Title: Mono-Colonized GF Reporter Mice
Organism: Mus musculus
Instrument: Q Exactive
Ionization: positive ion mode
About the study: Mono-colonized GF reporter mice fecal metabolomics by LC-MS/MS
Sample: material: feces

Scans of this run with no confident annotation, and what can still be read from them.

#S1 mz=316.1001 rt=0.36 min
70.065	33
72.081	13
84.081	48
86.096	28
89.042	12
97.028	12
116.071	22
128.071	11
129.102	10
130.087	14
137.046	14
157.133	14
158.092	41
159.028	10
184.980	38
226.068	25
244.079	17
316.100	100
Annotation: Fragments with one fitting formula: 158.092 C6H12N3O2+, 137.046 C5H5N4O+, 130.087 C6H12NO2+, 129.102 C6H13N2O+, 128.071 C6H10NO2+, 116.071 C5H10NO2+, 97.028 C5H5O2+, 86.096 C5H12N+, 84.081 C5H10N+, 72.081 C4H10N+, 70.065 C4H8N+. Possible markers: 86.096 (leucine or isoleucine immonium), 84.081 (lysine or pipecolate immonium), 70.065 (proline immonium). Formula: undetermined. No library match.

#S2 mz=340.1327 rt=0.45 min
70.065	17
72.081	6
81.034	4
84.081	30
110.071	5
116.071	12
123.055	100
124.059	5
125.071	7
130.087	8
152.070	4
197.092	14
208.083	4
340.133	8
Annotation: Candidate ion formulas, none certain: C15H22N3O4S+ 0.64. If right, neutral C15H21N3O4S, [M+H]+. Under C15H22N3O4S+: main product ions: 197.092 C9H13N2O3+, 152.070 C8H10NO2+, 130.087 C6H12NO2+, 125.071 C6H9N2O+, 123.055 C6H7N2O+, 116.071 C5H10NO2+, 110.071 C5H8N3+, 84.081 C5H10N+, 81.034 C5H5O+, 72.081 C4H10N+, 70.065 C4H8N+. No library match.

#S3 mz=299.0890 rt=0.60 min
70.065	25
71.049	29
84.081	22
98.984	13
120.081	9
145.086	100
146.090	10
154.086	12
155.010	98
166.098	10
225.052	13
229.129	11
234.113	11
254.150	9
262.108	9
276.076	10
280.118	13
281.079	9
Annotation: Fragments with one fitting formula: 166.098 C8H12N3O+, 154.086 C8H12NO2+, 145.086 C7H13O3+, 120.081 C8H10N+, 84.081 C5H10N+, 71.049 C4H7O+, 70.065 C4H8N+. Possible markers: 84.081 (lysine or pipecolate immonium), 70.065 (proline immonium). Formula: undetermined. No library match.
